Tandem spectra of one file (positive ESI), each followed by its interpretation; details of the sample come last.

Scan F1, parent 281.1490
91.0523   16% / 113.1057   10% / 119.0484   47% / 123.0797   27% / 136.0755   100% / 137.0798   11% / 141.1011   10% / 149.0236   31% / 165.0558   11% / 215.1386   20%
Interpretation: Ion formula probably C14H21N2O4+. Likely class: Carboxylic acids and derivatives. RT 0.7 min.

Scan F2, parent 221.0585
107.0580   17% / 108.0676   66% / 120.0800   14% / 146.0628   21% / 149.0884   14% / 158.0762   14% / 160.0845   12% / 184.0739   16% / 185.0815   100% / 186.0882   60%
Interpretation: Ion formula probably C10H10ClN4+. Some main peaks are unassigned, so the spectrum may be mixed. RT 0.8 min.

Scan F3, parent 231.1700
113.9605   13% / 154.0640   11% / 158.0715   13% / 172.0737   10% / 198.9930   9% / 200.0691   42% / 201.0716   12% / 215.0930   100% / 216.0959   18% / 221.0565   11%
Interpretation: Ion formula probably C11H23N2O3+. This scan alone may not settle the call. Some main peaks are unassigned, so the spectrum may be mixed. RT 0.8 min.

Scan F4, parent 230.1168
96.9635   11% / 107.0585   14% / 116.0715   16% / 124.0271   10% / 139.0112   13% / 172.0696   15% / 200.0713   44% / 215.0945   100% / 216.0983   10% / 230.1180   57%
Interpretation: Ion formula probably C14H16NO2+. RT 0.8 min.

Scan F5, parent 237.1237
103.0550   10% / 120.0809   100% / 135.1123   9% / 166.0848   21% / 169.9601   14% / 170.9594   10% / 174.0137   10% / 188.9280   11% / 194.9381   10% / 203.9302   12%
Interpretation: Ion formula probably C12H17N2O3+. Likely class: Carboxylic acids and derivatives. RT 1.1 min.
Ranked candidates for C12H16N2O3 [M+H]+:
  beta-Ala-Phe, NCCC(=O)NC(Cc1ccccc1)C(=O)O, p=16%
  Ala-phe, CC(N)C(=O)NC(Cc1ccccc1)C(=O)O, p=3%
  none of these, p=81%

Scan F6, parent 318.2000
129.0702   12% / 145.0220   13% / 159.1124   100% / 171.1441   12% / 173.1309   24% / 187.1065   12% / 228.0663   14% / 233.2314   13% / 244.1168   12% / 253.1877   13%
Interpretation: Ion formula probably C14H28N3O5+. This scan alone may not settle the call. RT 2.3 min.
Ranked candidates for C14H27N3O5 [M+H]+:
  Ser-Val-Leu, CC(C)CC(NC(=O)C(NC(=O)C(N)CO)C(C)C)C(=O)O, p=5%
  Val-Ser-Ile, CCC(C)C(NC(=O)C(CO)NC(=O)C(N)C(C)C)C(=O)O, p=5%
  Ser-Val-Ile, CCC(C)C(NC(=O)C(NC(=O)C(N)CO)C(C)C)C(=O)O, p=4%
  none of these, p=86%

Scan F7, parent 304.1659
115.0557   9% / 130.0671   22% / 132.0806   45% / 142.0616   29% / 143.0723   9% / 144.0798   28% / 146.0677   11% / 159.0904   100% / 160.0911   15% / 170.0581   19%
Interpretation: Tentatively tryptophylvaline, CC(C)C(NC(=O)C(N)Cc1c[nH]c2ccccc12)C(=O)O or a related isomer (C16H21N3O3, [M+H]+). Likely class: Carboxylic acids and derivatives. RT 2.9 min.
Ranked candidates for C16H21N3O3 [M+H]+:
  tryptophylvaline, CC(C)C(NC(=O)C(N)Cc1c[nH]c2ccccc12)C(=O)O, p=66%
  none of these, p=34%

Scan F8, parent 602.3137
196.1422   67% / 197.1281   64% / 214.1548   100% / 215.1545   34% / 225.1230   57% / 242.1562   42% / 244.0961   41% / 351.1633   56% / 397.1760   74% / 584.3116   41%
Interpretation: Likely formula C25H43N7O10 ([M+H]+, ion C25H44N7O10+). Likely class: Carboxylic acids and derivatives. This scan alone may not settle the call. RT 3.0 min.

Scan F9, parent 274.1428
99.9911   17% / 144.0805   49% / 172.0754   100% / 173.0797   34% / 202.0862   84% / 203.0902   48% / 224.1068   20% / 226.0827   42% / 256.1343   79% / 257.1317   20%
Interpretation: Likely formula C16H19NO3 ([M+H]+, ion C16H20NO3+). RT 3.1 min.

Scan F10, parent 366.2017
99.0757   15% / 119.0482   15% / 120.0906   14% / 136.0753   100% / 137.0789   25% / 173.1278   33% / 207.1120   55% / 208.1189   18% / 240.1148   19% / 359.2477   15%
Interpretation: Likely formula C18H27N3O5 ([M+H]+, ion C18H28N3O5+). This scan alone may not settle the call. RT 3.2 min.
Ranked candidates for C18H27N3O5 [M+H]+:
  Tyr-Ala-Leu, CC(C)CC(NC(=O)C(C)NC(=O)C(N)Cc1ccc(O)cc1)C(=O)O, p=7%
  Ala-Tyr-Leu, CC(C)CC(NC(=O)C(Cc1ccc(O)cc1)NC(=O)C(C)N)C(=O)O, p=5%
  Ala-Tyr-Ile, CCC(C)C(NC(=O)C(Cc1ccc(O)cc1)NC(=O)C(C)N)C(=O)O, p=3%
  none of these, p=85%

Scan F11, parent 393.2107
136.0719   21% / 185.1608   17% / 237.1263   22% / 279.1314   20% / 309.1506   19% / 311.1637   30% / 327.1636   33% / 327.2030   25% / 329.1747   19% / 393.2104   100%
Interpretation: Composition C16H34NaO9+; not identified further. Another ion of the same compound would help confirm this. Some main peaks are unassigned, so the spectrum may be mixed. RT 3.2 min.

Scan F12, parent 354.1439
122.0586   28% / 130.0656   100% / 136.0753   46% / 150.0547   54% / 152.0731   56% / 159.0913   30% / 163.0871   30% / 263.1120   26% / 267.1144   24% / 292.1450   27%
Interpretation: Likely formula C19H19N3O4 ([M+H]+, ion C19H20N3O4+). This scan alone may not settle the call. RT 3.2 min.
Ranked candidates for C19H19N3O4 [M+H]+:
  Cc1ncc(CO)c(C2NC(C(=O)O)Cc3c2[nH]c2ccccc32)c1O, p=33%
  Cc1ncc(CO)c(C=NC(Cc2c[nH]c3ccccc23)C(=O)O)c1O, p=7%
  none of these, p=60%

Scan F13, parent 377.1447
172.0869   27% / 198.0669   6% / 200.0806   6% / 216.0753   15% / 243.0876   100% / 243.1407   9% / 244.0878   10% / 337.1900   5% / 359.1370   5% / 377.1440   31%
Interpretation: [M+H]+ of C17H20N4O6, probably Riboflavin, Cc1cc2nc3c(=O)[nH]c(=O)nc-3n(CC(O)C(O)C(O)CO)c2cc1C. Likely class: Pteridines and derivatives. RT 3.3 min.
Ranked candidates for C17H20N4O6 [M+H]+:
  Riboflavin, Cc1cc2nc3c(=O)[nH]c(=O)nc-3n(CC(O)C(O)C(O)CO)c2cc1C, p=90%
  none of these, p=10%

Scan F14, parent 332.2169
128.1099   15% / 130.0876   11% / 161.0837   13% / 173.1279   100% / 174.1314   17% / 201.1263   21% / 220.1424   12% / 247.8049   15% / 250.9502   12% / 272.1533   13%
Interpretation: Likely formula C15H29N3O5 ([M+H]+, ion C15H30N3O5+). Likely class: Carboxylic acids and derivatives. This scan alone may not settle the call. RT 3.4 min.

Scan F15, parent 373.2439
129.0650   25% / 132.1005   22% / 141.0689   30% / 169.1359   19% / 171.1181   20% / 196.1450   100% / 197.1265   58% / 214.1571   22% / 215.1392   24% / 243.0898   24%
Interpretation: Likely formula C17H32N4O5 ([M+H]+, ion C17H33N4O5+). This scan alone may not settle the call. RT 3.4 min.

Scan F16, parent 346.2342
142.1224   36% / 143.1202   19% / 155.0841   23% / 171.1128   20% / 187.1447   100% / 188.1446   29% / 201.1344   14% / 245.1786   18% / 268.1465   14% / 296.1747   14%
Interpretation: Ion formula probably C21H32NO3+. This scan alone may not settle the call. Some main peaks are unassigned, so the spectrum may be mixed. RT 3.5 min.

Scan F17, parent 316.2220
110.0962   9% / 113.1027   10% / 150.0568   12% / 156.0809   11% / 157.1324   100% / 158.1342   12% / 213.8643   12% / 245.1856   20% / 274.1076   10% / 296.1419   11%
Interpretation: Ion formula probably C15H30N3O4+. This scan alone may not settle the call. RT 3.5 min.
Ranked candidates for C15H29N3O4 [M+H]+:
  Leu-Ala-Leu, CC(C)CC(N)C(=O)NC(C)C(=O)NC(CC(C)C)C(=O)O, p=16%
  Ala-Leu-Leu, CC(C)CC(NC(=O)C(CC(C)C)NC(=O)C(C)N)C(=O)O, p=10%
  Ala-Leu-Ile, CCC(C)C(NC(=O)C(CC(C)C)NC(=O)C(C)N)C(=O)O, p=9%
  Ala-Ile-Ile, CCC(C)C(NC(=O)C(NC(=O)C(C)N)C(C)CC)C(=O)O, p=6%
  Ala-Ile-Leu, CCC(C)C(NC(=O)C(C)N)C(=O)NC(CC(C)C)C(=O)O, p=5%
  none of these, p=54%

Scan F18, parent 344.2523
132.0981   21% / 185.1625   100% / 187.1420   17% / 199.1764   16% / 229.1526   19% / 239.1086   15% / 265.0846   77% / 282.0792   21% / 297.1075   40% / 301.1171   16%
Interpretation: Composition C17H34N3O4+; not identified further. This scan alone may not settle the call. Some main peaks are unassigned, so the spectrum may be mixed. RT 3.6 min.

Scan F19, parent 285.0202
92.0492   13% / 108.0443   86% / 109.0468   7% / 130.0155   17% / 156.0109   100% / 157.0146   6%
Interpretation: [M+H]+ of C10H9ClN4O2S, probably Sulfachloropyridazine, Nc1ccc(S(=O)(=O)Nc2ccc(Cl)nn2)cc1. Likely class: Benzene and substituted derivatives. RT 3.6 min.
Ranked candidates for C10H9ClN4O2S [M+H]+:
  Sulfachloropyridazine, Nc1ccc(S(=O)(=O)Nc2ccc(Cl)nn2)cc1, p=89%
  Sulfaclozine, Nc1ccc(S(=O)(=O)Nc2cncc(Cl)n2)cc1, p=4%
  none of these, p=7%

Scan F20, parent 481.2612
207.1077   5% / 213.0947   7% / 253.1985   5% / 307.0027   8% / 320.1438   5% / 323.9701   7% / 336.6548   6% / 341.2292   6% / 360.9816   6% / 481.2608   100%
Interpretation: Composition C20H42NaO11+; not identified further. Another ion of the same compound would help confirm this. RT 3.7 min.

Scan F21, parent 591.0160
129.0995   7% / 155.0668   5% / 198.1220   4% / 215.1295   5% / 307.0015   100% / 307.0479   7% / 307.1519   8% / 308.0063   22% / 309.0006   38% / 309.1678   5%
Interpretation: Composition C20H18Cl2N8NaO4S2+; not identified further. This scan alone may not settle the call. RT 3.7 min.

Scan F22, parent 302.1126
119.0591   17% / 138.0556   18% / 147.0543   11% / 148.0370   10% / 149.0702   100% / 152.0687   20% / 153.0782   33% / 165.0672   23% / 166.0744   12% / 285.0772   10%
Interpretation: Likely formula C15H15N3O4 ([M+H]+, ion C15H16N3O4+). This scan alone may not settle the call. RT 3.7 min.
Ranked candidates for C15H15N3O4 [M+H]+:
  Cc1ncc(CO)c(C=NNc2ccc(C(=O)O)cc2)c1O, p=38%
  Cc1ncc(CO)c(C=NN=Cc2ccc(O)c(O)c2)c1O, p=6%
  none of these, p=56%

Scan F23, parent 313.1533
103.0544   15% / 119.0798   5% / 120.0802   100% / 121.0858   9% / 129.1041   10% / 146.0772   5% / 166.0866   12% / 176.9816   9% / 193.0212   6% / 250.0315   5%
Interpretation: Tentatively Phe-Phe, NC(Cc1ccccc1)C(=O)NC(Cc1ccccc1)C(=O)O or a related isomer (C18H20N2O3, [M+H]+). Likely class: Carboxylic acids and derivatives. RT 3.8 min.
Ranked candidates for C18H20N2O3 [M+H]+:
  Phe-Phe, NC(Cc1ccccc1)C(=O)NC(Cc1ccccc1)C(=O)O, p=58%
  none of these, p=42%

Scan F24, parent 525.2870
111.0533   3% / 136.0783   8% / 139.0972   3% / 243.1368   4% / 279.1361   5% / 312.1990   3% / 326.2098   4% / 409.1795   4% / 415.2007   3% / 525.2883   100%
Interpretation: Ion formula probably C22H46NaO12+. Another ion of the same compound would help confirm this. RT 3.8 min.

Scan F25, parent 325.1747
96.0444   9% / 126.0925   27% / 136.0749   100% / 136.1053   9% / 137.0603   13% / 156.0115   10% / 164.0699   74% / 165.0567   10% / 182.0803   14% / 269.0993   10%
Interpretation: Ion formula probably C16H25N2O5+. The call may need more than this one scan. RT 3.8 min.

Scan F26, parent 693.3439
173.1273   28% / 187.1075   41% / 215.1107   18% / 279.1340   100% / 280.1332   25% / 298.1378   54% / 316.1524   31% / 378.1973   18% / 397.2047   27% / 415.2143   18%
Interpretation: Likely formula C32H48N6O11 ([M+H]+, ion C32H49N6O11+). Likely class: Polypeptides. This scan alone may not settle the call. RT 3.9 min.
Ranked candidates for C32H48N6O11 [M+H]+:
  CC(C)C(NC(=O)C(N)CC(=O)O)C(=O)NC(C(=O)NC(C(=O)N1CCCC1C(=O)NC(Cc1ccc(O)cc1)C(=O)O)C(C)C)C(C)O (in silico), p=16%
  none of these, p=84%

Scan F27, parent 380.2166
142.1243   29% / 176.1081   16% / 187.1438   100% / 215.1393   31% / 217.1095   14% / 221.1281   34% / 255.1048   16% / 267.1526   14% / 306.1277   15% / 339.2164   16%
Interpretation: Ion formula probably C19H30N3O5+. This scan alone may not settle the call. RT 3.9 min.
Ranked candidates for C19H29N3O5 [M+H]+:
  Thr-Leu-Phe, CC(C)CC(NC(=O)C(N)C(C)O)C(=O)NC(Cc1ccccc1)C(=O)O, p=15%
  Thr-Ile-Phe, CCC(C)C(NC(=O)C(N)C(C)O)C(=O)NC(Cc1ccccc1)C(=O)O, p=15%
  Thr-Phe-Leu, CC(C)CC(NC(=O)C(Cc1ccccc1)NC(=O)C(N)C(C)O)C(=O)O, p=5%
  Thr-Phe-Ile, CCC(C)C(NC(=O)C(Cc1ccccc1)NC(=O)C(N)C(C)O)C(=O)O, p=4%
  none of these, p=61%

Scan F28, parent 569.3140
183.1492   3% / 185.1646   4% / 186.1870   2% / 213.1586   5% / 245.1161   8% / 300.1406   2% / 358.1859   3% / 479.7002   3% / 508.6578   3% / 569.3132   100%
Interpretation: Ion formula probably C24H50NaO13+. Another ion of the same compound would help confirm this. RT 4.0 min.

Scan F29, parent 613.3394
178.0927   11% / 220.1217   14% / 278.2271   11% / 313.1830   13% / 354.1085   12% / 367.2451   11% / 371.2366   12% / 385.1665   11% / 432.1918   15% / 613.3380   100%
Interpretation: Ion formula probably C26H54NaO14+. Another ion of the same compound would help confirm this. RT 4.1 min.

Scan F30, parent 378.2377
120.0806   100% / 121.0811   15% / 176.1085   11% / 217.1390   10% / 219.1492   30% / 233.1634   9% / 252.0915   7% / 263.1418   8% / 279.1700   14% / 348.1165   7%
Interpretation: Ion formula probably C20H32N3O4+. RT 4.2 min.
Ranked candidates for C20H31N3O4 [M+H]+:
  Phe-Val-Leu, CC(C)CC(NC(=O)C(NC(=O)C(N)Cc1ccccc1)C(C)C)C(=O)O, p=13%
  Phe-Val-Ile, CCC(C)C(NC(=O)C(NC(=O)C(N)Cc1ccccc1)C(C)C)C(=O)O, p=8%
  Val-Phe-Ile, CCC(C)C(NC(=O)C(Cc1ccccc1)NC(=O)C(N)C(C)C)C(=O)O, p=5%
  Phe-Leu-Val, CC(C)CC(NC(=O)C(N)Cc1ccccc1)C(=O)NC(C(=O)O)C(C)C, p=4%
  Phe-Ile-Val, CCC(C)C(NC(=O)C(N)Cc1ccccc1)C(=O)NC(C(=O)O)C(C)C, p=4%
  none of these, p=66%

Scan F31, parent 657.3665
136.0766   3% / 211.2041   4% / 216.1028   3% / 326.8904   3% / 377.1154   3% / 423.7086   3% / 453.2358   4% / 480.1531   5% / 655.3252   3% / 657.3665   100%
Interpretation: Composition C28H58NaO15+; not identified further. Another ion of the same compound would help confirm this. RT 4.2 min.

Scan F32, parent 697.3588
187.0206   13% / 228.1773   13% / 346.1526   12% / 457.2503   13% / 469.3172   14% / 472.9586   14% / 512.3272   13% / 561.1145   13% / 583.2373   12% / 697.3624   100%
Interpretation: Ion formula probably C30H58NaO16+. Another ion of the same compound would help confirm this. RT 4.2 min.

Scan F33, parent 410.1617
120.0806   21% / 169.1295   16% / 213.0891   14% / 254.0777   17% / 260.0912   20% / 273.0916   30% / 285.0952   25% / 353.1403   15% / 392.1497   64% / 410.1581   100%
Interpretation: Likely formula C23H23NO6 ([M+H]+, ion C23H24NO6+). This scan alone may not settle the call. RT 4.4 min.

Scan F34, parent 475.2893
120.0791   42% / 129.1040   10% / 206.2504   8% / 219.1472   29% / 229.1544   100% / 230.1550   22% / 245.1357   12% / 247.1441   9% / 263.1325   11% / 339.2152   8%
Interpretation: Likely formula C25H38N4O5 ([M+H]+, ion C25H39N4O5+). This scan alone may not settle the call. RT 4.6 min.
Ranked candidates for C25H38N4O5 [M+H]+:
  CCC(C)C(NC(=O)C1CCCN1C(=O)C(Cc1ccccc1)NC(=O)C(N)C(C)C)C(=O)O (in silico), p=11%
  CC(C)CC(NC(=O)C1CCCN1C(=O)C(Cc1ccccc1)NC(=O)C(N)C(C)C)C(=O)O (in silico), p=4%
  none of these, p=85%

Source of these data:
Sample origin: Homo sapiens
Instrument: maXis
Study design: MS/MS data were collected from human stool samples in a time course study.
Method: maXis instrument, MS/MS
Material: stool
Study: Human Stool Study from Human Stool
Accession: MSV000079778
